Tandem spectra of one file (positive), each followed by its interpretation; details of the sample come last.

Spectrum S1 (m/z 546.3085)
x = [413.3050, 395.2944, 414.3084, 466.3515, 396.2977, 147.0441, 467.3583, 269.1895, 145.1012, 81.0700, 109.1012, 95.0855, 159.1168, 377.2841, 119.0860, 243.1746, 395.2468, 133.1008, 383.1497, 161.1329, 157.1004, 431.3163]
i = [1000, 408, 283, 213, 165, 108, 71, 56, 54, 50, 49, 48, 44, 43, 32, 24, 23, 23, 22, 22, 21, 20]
The ion is C27H48NO8S+. This scan alone may not settle the call. It comes off at 4.4 min.

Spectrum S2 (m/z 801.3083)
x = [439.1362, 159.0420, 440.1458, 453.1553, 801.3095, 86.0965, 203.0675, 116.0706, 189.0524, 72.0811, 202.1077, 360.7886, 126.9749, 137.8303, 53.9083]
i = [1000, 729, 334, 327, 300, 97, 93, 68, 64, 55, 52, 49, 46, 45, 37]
By mass alone: 116.0706 C5H10NO2+, 86.0965 C5H12N+, 72.0811 C4H10N+. It comes off at 4.4 min.

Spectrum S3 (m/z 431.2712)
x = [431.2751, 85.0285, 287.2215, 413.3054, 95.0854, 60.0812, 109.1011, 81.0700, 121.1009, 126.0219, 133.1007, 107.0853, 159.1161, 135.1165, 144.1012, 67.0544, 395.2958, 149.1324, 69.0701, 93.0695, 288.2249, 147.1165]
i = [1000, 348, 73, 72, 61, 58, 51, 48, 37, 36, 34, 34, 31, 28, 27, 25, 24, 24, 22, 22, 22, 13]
By mass alone: 159.1161 C12H15+, 149.1324 C11H17+, 135.1165 C10H15+, 133.1007 C10H13+, 121.1009 C9H13+, 109.1011 C8H13+, 107.0853 C8H11+, 95.0854 C7H11+, 93.0695 C7H9+, 85.0285 C4H5O2+, 81.0700 C6H9+, 69.0701 C5H9+, 67.0544 C5H7+, 60.0812 C3H10N+. Commonly read as 85.0285 (the acylcarnitine marker), though other structures fit. It comes off at 4.3 min.

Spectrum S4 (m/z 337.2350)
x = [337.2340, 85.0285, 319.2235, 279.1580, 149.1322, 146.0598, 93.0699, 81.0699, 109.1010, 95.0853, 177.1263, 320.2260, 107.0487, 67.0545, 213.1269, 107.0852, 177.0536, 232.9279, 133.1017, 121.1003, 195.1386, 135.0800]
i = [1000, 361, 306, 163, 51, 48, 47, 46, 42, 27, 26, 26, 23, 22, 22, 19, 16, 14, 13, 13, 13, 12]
Candidate ion formulas, none certain: C18H34NaO4+ (score 0.17, explains 85%). Neutral losses: H2O to 319.2235. By mass alone: 149.1322 C11H17+, 109.1010 C8H13+, 107.0852 C8H11+, 95.0853 C7H11+, 93.0699 C7H9+, 85.0285 C4H5O2+, 81.0699 C6H9+, 67.0545 C5H7+. It comes off at 4.2 min.

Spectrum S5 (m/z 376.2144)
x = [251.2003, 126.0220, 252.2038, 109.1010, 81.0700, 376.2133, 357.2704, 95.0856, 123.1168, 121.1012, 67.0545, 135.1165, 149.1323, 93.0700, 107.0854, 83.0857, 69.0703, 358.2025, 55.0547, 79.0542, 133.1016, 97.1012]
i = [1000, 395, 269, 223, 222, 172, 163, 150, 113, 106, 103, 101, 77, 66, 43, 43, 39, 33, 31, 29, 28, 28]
A weak lead: FA 16:2;O amide of taurine, C18H33NO5S, [M+H]+. It comes off at 4.4 min.
Peaks: 67.0545: C5H7+ | 81.0700: C6H9+ | 83.0857: C6H11+ | 93.0700: C7H9+ | 95.0856: C7H11+ | 107.0854: C8H11+ | 109.1010: C8H13+ | 121.1012: C9H13+ | 123.1168: C9H15+ | 126.0220: C2H8NO3S+ | 135.1165: C10H15+ | 149.1323: C11H17+ | 251.2003: C16H27O2+ loss of C2H7NO3S | 376.2133: C18H34NO5S+ (precursor)

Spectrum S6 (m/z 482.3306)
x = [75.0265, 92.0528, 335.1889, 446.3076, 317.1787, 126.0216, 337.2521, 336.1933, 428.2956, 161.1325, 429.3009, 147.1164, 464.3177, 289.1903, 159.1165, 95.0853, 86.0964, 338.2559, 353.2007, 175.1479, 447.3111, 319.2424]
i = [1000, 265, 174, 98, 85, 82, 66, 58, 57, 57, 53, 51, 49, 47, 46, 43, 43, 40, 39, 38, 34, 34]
Tentatively CSCCNC(=O)CCC(C)C1CCC2C3C(O)C(O)C4CC(O)CCC4(C)C3CCC12C (C27H47NO4S, [M+H]+). Likely class: Steroids and steroid derivatives. It comes off at 4.2 min.
Possible structures for C27H47NO4S [M+H]+ (probability): CSCCNC(=O)CCC(C)C1CCC2C3C(O)C(O)C4CC(O)CCC4(C)C3CCC12C, p=54% | CSCCNC(=O)CCC(C)C1CCC2C3C(O)CC4CC(O)CCC4(C)C3CC(O)C12C, p=17% | other, p=29%
Peaks: 75.0265: C3H7S+ | 86.0964: C5H12N+ | 92.0528: C3H10NS+ | 95.0853: C7H11+ | 126.0216: C2H8NO3S+ | 147.1164: C11H15+ | 159.1165: C12H15+ | 161.1325: C12H17+ | 317.1787: C16H29O4S+ loss of C11H19N | 335.1889: C19H29NO2S+• | 337.2521: C24H33O+ loss of C3H15NO3S | 429.3009: C24H45O4S+ loss of C3H3N | 446.3076: C27H44NO2S+ loss of 2 H2O | 464.3177: C27H46NO3S+ loss of H2O

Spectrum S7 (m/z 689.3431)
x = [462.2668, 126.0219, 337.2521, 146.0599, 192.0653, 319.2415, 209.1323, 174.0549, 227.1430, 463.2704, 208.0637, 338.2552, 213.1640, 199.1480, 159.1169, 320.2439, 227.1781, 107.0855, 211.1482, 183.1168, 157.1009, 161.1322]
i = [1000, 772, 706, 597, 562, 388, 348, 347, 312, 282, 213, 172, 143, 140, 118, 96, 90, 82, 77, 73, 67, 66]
By mass alone: 161.1322 C12H17+, 159.1169 C12H15+, 157.1009 C12H13+, 107.0855 C8H11+. It comes off at 4.3 min.

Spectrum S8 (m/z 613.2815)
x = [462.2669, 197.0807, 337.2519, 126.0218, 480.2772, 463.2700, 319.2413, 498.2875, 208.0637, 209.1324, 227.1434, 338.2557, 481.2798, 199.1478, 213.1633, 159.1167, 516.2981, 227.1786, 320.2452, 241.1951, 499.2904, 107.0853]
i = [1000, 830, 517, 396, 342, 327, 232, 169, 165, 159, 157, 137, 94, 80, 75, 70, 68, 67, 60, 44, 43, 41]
Tentatively 3-Sulfocholyltaurine, CC(CCC(=O)NCCS(=O)(=O)O)C1CCC2C3C(O)CC4CC(OS(=O)(=O)O)CCC4(C)C3CC(O)C12C or a related isomer (C26H45NO10S2, [M+NH4]+). Likely class: Steroids and steroid derivatives. It comes off at 4.3 min.
Possible structures for C26H45NO10S2 [M+NH4]+ (probability): 3-Sulfocholyltaurine, CC(CCC(=O)NCCS(=O)(=O)O)C1CCC2C3C(O)CC4CC(OS(=O)(=O)O)CCC4(C)C3CC(O)C12C, p=23% | CC(CCC(=O)NCCS(=O)(=O)O)C1CCC2C3C(OS(=O)(=O)O)CC4CC(O)CCC4(C)C3CC(O)C12C, p=14% | CC(CCC(=O)NCCS(=O)(=O)O)C1CCC2C3C(O)CC4CC(O)CCC4(C)C3CC(OS(=O)(=O)O)C12C (in silico), p=3% | other, p=60%
Peaks: 107.0853: C8H11+ | 126.0218: C2H8NO3S+ | 159.1167: C12H15+ | 197.0807: C10H13O4+ | 199.1478: C15H19+ | 208.0637: C7H14NO4S+ | 213.1633: C16H21+ | 227.1434: C16H19O+ | 227.1786: C17H23+ | 241.1951: C18H25+ | 462.2669: C22H40NO9+ loss of C4H9NOS2 | 480.2772: C22H42NO10+ loss of C4H7NS2 | 516.2981: C26H46NO7S+ loss of H3NO3S

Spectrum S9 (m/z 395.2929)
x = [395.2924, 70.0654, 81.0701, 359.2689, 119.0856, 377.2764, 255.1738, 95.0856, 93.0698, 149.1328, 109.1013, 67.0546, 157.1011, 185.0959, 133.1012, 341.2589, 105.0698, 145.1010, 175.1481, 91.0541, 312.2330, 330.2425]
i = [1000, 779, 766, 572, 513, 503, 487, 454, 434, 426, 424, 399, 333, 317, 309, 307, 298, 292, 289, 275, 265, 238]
Tentative composition C22H39N2O4+. This scan alone may not settle the call. It comes off at 4.4 min.
Peaks: 67.0546: C5H7+ | 70.0654: C4H8N+ | 81.0701: C6H9+ | 91.0541: C7H7+ | 93.0698: C7H9+ | 95.0856: C7H11+ | 105.0698: C8H9+ | 109.1013: C8H13+ | 119.0856: C9H11+ | 133.1012: C10H13+ | 145.1010: C11H13+ | 149.1328: C11H17+ | 157.1011: C12H13+ | 175.1481: C13H19+ | 185.0959: C13H13O+ | 312.2330: C21H30NO+ loss of CH9NO3 | 330.2425: C21H32NO2+ loss of CH7NO2 | 341.2589: C22H33N2O+ loss of 3 H2O | 359.2689: C22H35N2O2+ loss of 2 H2O | 395.2924: C22H39N2O4+ (precursor)

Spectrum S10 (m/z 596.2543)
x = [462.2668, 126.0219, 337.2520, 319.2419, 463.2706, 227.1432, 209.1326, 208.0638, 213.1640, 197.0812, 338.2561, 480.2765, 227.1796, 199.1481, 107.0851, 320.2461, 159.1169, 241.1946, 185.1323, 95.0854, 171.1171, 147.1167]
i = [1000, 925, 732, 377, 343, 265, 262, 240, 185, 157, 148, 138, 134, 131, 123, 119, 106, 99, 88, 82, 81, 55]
Tentatively 3-Sulfocholyltaurine, CC(CCC(=O)NCCS(=O)(=O)O)C1CCC2C3C(O)CC4CC(OS(=O)(=O)O)CCC4(C)C3CC(O)C12C or a related isomer (C26H45NO10S2, [M+H]+). Likely class: Steroids and steroid derivatives. It comes off at 4.3 min.
Possible structures for C26H45NO10S2 [M+H]+ (probability): 3-Sulfocholyltaurine, CC(CCC(=O)NCCS(=O)(=O)O)C1CCC2C3C(O)CC4CC(OS(=O)(=O)O)CCC4(C)C3CC(O)C12C, p=26% | CC(CCC(=O)NCCS(=O)(=O)O)C1CCC2C3C(OS(=O)(=O)O)CC4CC(O)CCC4(C)C3CC(O)C12C, p=13% | CC(CCC(=O)NCCS(=O)(=O)O)C1CCC2C3C(OS(=O)(=O)O)C(O)C4CC(O)CCC4(C)C3CCC12C, p=6% | other, p=55%
Peaks: 95.0854: C7H11+ | 107.0851: C8H11+ | 126.0219: C2H8NO3S+ | 147.1167: C11H15+ | 159.1169: C12H15+ | 171.1171: C13H15+ | 185.1323: C14H17+ | 197.0812: C10H13O4+ | 199.1481: C15H19+ | 208.0638: C7H14NO4S+ | 209.1326: C16H17+ | 213.1640: C16H21+ | 227.1432: C16H19O+ | 227.1796: C17H23+ | 241.1946: C18H25+ | 319.2419: C24H31+ | 337.2520: C24H33O+ | 462.2668: C22H40NO9+ loss of C4H6OS2

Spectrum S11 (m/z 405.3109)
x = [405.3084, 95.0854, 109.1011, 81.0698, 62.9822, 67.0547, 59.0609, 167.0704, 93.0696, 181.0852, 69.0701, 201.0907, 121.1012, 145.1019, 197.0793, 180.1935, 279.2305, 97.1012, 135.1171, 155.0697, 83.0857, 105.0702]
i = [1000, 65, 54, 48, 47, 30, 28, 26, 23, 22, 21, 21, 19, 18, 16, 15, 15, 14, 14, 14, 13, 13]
Likely formula C22H42N2O3 ([M+Na]+, ion C22H42N2NaO3+). This ion alone may not settle the call. It comes off at 4.4 min.
Peaks: 59.0609: C2H7N2+ | 67.0547: C5H7+ | 69.0701: C5H9+ | 81.0698: C6H9+ | 83.0857: C6H11+ | 93.0696: C7H9+ | 95.0854: C7H11+ | 97.1012: C7H13+ | 105.0702: C8H9+ | 109.1011: C8H13+ | 121.1012: C9H13+ | 135.1171: C10H15+ | 145.1019: C11H13+ | 155.0697: C8H11O3+ | 167.0704: C9H11O3+ | 181.0852: C10H13O3+ | 405.3084: C22H42N2NaO3+ (precursor)

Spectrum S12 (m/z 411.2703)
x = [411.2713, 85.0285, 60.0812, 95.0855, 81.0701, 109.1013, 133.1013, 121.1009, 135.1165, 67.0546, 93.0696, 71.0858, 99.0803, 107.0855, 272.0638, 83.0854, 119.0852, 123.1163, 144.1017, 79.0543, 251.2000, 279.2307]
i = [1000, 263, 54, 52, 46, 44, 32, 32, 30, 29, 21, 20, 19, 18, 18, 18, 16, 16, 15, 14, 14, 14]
By mass alone: 135.1165 C10H15+, 133.1013 C10H13+, 123.1163 C9H15+, 121.1009 C9H13+, 119.0852 C9H11+, 109.1013 C8H13+, 107.0855 C8H11+, 95.0855 C7H11+, 93.0696 C7H9+, 85.0285 C4H5O2+, 83.0854 C6H11+, 81.0701 C6H9+, 79.0543 C6H7+, 71.0858 C5H11+, 67.0546 C5H7+, 60.0812 C3H10N+. Commonly read as 85.0285 (the acylcarnitine marker), though other structures fit. It comes off at 4.3 min.

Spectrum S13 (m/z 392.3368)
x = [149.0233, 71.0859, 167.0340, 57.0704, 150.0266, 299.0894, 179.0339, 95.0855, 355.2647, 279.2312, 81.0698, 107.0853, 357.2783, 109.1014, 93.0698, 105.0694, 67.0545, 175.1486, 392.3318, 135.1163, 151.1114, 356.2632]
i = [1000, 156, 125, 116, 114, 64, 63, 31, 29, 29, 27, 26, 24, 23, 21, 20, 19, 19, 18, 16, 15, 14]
By mass alone: 71.0859 C5H11+, 57.0704 C4H9+. It comes off at 4.4 min.

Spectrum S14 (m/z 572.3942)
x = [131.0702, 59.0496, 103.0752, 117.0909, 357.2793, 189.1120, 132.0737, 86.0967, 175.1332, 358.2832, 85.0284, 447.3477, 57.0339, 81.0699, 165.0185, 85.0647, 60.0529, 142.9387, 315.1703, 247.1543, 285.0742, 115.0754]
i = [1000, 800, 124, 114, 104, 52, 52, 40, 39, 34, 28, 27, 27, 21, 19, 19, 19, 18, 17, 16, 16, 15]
Candidate ion formulas, none certain: C34H54NO6+ (score 0.58, explains 85%). Assuming C34H54NO6+: peaks explained: 357.2793 C24H37O2+, 189.1120 C9H17O4+, 131.0702 C6H11O3+, 117.0909 C6H13O2+, 103.0752 C5H11O2+, 59.0496 C3H7O+. It comes off at 4.3 min.

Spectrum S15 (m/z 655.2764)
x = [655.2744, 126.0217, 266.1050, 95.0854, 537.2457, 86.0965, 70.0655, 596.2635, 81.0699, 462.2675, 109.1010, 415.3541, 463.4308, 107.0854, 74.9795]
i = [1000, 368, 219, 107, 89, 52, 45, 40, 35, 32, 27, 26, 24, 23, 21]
Tentative composition C36H39N4O8+. This scan alone may not settle the call. It comes off at 4.2 min.
Peaks: 70.0655: C4H8N+ | 81.0699: C6H9+ | 86.0965: C5H12N+ | 95.0854: C7H11+ | 107.0854: C8H11+ | 109.1010: C8H13+ | 266.1050: C16H14N2O2+• | 655.2744: C36H39N4O8+ (precursor)

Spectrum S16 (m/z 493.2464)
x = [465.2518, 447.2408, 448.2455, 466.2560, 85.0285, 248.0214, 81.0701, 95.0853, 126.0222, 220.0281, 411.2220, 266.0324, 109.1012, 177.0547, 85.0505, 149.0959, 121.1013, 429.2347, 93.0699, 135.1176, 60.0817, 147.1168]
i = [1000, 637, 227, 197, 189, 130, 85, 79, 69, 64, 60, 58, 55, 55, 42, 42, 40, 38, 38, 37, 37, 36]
Neutral losses: CO to 465.2518, CH2O2 to 447.2408. By mass alone: 109.1012 C8H13+, 95.0853 C7H11+, 85.0285 C4H5O2+, 81.0701 C6H9+. Commonly read as 85.0285 (the acylcarnitine marker), though other structures fit. It comes off at 4.3 min.

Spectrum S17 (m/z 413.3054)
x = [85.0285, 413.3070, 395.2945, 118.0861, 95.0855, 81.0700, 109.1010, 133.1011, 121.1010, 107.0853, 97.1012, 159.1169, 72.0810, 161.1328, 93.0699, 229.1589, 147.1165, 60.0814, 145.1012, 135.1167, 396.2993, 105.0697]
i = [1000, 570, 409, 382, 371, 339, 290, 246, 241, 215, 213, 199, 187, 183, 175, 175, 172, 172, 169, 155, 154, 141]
Tentative composition C27H41O3+. This scan alone may not settle the call. It comes off at 4.3 min.
Peaks: 81.0700: C6H9+ | 85.0285: C4H5O2+ | 93.0699: C7H9+ | 95.0855: C7H11+ | 97.1012: C7H13+ | 105.0697: C8H9+ | 107.0853: C8H11+ | 109.1010: C8H13+ | 121.1010: C9H13+ | 133.1011: C10H13+ | 135.1167: C10H15+ | 145.1012: C11H13+ | 147.1165: C11H15+ | 159.1169: C12H15+ | 161.1328: C12H17+ | 229.1589: C16H21O+ loss of C11H20O2 | 395.2945: C27H39O2+ loss of H2O | 413.3070: C27H41O3+ (precursor)

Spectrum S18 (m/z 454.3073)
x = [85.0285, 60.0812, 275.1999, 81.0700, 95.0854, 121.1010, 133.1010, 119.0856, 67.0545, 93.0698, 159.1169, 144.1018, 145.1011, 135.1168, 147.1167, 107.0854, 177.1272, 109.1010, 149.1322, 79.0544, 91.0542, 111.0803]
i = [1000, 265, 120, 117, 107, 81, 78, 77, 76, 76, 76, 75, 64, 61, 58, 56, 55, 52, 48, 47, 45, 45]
Candidate ion formulas, none certain: C25H45NO4P+ (score 0.21, explains 100%). By mass alone: 159.1169 C12H15+, 147.1167 C11H15+, 145.1011 C11H13+, 135.1168 C10H15+, 133.1010 C10H13+, 121.1010 C9H13+, 119.0856 C9H11+, 109.1010 C8H13+, 107.0854 C8H11+, 95.0854 C7H11+, 93.0698 C7H9+, 85.0285 C4H5O2+, 81.0700 C6H9+, 67.0545 C5H7+, 60.0812 C3H10N+. Commonly read as 85.0285 (the acylcarnitine marker), though other structures fit. It comes off at 4.3 min.

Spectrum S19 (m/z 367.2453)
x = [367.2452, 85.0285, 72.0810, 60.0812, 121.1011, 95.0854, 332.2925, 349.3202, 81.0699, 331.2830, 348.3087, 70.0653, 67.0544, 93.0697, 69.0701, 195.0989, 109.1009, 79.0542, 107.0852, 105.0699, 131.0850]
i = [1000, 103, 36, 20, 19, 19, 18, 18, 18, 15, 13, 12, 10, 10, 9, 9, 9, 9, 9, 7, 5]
By mass alone: 121.1011 C9H13+, 109.1009 C8H13+, 107.0852 C8H11+, 105.0699 C8H9+, 95.0854 C7H11+, 93.0697 C7H9+, 85.0285 C4H5O2+, 81.0699 C6H9+, 79.0542 C6H7+, 72.0810 C4H10N+, 70.0653 C4H8N+, 69.0701 C5H9+, 67.0544 C5H7+, 60.0812 C3H10N+. Commonly read as 85.0285 (the acylcarnitine marker), though other structures fit. It comes off at 4.3 min.

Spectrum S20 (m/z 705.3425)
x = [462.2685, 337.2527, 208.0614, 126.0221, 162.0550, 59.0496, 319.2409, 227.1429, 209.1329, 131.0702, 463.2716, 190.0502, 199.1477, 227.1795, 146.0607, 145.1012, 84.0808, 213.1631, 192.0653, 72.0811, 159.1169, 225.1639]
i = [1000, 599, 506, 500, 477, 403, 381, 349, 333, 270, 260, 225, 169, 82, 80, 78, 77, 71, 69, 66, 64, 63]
By mass alone: 159.1169 C12H15+, 145.1012 C11H13+, 84.0808 C5H10N+, 72.0811 C4H10N+, 59.0496 C3H7O+. It comes off at 4.4 min.

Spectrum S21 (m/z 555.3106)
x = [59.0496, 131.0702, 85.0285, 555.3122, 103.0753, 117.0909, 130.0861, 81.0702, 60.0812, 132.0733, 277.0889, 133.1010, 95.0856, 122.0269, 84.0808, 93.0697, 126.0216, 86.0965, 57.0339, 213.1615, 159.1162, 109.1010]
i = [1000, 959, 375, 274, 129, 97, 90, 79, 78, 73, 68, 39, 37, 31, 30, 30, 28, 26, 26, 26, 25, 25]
Likely formula C27H48O10 ([M+Na]+, ion C27H48NaO10+). This scan alone may not settle the call. It comes off at 4.3 min.
Peaks: 59.0496: C3H7O+ | 81.0702: C6H9+ | 85.0285: C4H5O2+ | 103.0753: C5H11O2+ | 117.0909: C6H13O2+ | 131.0702: C6H11O3+ | 277.0889: C9H18NaO8+ | 555.3122: C27H48NaO10+ (precursor)

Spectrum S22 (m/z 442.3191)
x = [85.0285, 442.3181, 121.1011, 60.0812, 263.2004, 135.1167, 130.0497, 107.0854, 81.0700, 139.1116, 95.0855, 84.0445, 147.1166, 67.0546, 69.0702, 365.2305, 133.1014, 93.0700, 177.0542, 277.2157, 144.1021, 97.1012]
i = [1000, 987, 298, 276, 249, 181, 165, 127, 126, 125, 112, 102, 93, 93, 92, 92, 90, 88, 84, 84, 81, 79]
A weak lead: CAR 17:2;O2, C24H43NO6, [M+H]+. It comes off at 4.3 min.
Peaks: 60.0812: C3H10N+ | 67.0546: C5H7+ | 69.0702: C5H9+ | 81.0700: C6H9+ | 84.0445: C4H6NO+ | 85.0285: C4H5O2+ | 93.0700: C7H9+ | 95.0855: C7H11+ | 97.1012: C7H13+ | 107.0854: C8H11+ | 121.1011: C9H13+ | 130.0497: C5H8NO3+ | 133.1014: C10H13+ | 135.1167: C10H15+ | 139.1116: C9H15O+ | 144.1021: C7H14NO2+ | 147.1166: C11H15+ | 177.0542: C10H9O3+ | 263.2004: C17H27O2+ loss of C7H17NO4 | 277.2157: C18H29O2+ loss of C6H15NO4 | 365.2305: C21H33O5+ loss of C3H11NO | 442.3181: C24H44NO6+ (precursor)

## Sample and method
Species: Mus musculus
Acquired on: Q Exactive
Study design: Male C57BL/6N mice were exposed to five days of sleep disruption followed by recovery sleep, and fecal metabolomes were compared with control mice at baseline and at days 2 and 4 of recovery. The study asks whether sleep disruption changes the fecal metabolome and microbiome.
Material: feces
Strain: C57BL/6N
Method: C18 UHPLC, Q Exactive, positive mode
Data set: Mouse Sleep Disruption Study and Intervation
Tags: Sleep Disruption
MassIVE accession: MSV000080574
